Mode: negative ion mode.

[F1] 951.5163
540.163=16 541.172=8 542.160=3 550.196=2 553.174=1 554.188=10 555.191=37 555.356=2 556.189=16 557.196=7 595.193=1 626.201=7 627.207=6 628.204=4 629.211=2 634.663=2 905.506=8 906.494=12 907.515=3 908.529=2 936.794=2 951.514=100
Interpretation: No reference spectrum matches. Formula: undetermined. Mass differences fit CH3NO to 906.494, CH2O2 to 905.506. tR 272 s. CE 20.

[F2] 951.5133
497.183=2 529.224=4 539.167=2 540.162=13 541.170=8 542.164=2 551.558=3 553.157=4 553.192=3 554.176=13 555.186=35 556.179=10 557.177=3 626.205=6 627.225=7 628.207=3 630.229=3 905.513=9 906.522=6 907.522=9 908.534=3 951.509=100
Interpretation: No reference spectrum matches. Formula: undetermined. Mass differences fit CO2 to 907.522, CH2O2 to 905.513. tR 273 s. CE 20.

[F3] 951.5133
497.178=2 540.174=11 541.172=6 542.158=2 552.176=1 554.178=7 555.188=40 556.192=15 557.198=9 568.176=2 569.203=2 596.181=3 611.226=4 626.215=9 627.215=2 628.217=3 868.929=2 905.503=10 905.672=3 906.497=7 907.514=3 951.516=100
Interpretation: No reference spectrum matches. Formula: undetermined. Mass differences fit CH3NO to 906.497, CH2O2 to 905.503. tR 273 s. CE 20.

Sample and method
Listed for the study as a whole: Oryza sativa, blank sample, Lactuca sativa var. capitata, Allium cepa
MS platform: Waters Xevo G2 Q-Tof
Sample: growth med: soil (promix and vermiculite); tissue: leaf, stem; cultivar: Summer ruge; organism: Lactuca sativa var. crispa
Study: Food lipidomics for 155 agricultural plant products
